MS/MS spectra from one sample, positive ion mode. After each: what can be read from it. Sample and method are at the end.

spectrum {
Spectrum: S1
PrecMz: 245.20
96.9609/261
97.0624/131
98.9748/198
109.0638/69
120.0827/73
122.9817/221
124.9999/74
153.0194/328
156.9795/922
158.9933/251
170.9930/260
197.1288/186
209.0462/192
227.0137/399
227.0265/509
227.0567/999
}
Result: Likely inorganic or metal-containing ion. This scan alone may not settle the call. Retention 7.3 min.

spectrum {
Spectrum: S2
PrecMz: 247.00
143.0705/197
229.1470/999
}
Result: Likely inorganic or metal-containing ion. This scan alone may not settle the call. Retention 7.3 min.

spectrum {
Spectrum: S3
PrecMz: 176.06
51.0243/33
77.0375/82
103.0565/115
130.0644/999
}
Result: Likely inorganic or metal-containing ion. This scan alone may not settle the call. Retention 7.3 min.

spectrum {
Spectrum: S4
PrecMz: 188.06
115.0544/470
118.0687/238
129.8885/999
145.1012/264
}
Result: Likely inorganic or metal-containing ion. This scan alone may not settle the call. Retention 7.3 min.

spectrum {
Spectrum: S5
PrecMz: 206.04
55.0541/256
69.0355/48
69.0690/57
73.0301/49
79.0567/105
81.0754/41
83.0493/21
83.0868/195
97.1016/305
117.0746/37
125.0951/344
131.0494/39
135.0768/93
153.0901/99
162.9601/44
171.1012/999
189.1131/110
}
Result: Likely inorganic or metal-containing ion. This scan alone may not settle the call. Retention 7.3 min.

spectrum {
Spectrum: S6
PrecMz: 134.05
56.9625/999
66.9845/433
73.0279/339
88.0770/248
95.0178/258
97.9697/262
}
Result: Likely inorganic or metal-containing ion. This scan alone may not settle the call. Retention 7.3 min.

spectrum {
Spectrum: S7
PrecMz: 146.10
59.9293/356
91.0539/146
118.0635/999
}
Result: Likely inorganic or metal-containing ion. This scan alone may not settle the call. Retention 7.3 min.

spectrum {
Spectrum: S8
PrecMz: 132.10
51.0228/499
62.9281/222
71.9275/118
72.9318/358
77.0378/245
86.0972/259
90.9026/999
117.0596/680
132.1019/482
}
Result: No annotation. Retention 7.3 min.

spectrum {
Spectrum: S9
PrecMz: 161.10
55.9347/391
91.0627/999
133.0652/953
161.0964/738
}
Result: Likely inorganic or metal-containing ion. This scan alone may not settle the call. Retention 7.3 min.

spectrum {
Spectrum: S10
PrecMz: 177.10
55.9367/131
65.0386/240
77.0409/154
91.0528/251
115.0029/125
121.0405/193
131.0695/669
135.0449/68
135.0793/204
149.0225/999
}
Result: By mass alone: 65.0386 C5H5+. Retention 7.3 min.

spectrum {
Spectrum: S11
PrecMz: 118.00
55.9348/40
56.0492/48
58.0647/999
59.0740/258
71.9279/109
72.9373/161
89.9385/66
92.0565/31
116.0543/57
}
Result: Likely inorganic or metal-containing ion. This scan alone may not settle the call. Retention 7.3 min.

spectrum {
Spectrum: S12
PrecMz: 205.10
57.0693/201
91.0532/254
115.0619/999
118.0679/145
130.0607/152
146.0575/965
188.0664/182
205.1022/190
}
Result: Likely inorganic or metal-containing ion. This scan alone may not settle the call. Retention 7.3 min.

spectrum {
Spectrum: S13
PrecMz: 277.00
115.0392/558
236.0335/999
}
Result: Likely inorganic or metal-containing ion. This scan alone may not settle the call. Retention 7.3 min.

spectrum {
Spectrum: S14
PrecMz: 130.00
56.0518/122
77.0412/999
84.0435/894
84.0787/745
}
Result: Likely inorganic or metal-containing ion. This scan alone may not settle the call. Retention 7.3 min.

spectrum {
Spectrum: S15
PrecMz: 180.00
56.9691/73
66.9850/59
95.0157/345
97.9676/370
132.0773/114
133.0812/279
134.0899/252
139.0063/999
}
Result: Probably not a sample metabolite as such: calcium adduct ion, CaC6H8N2S+. Retention 7.3 min.

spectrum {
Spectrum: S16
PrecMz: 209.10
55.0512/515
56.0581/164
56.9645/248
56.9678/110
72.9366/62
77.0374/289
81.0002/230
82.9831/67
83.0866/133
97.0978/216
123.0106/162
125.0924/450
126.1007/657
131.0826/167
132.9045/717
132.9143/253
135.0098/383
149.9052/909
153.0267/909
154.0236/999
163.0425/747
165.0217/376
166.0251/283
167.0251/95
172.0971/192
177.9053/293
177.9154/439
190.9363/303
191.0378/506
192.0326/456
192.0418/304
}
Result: Likely inorganic or metal-containing ion. This scan alone may not settle the call. Retention 7.3 min.

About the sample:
Species: Mus musculus
Mass spectrometer: ABI Sciex 5600 TripleTOF
Treatment: none (chow diet)
Genotype: Ahr heterozygous (Ahr+/-)
Material: serum
This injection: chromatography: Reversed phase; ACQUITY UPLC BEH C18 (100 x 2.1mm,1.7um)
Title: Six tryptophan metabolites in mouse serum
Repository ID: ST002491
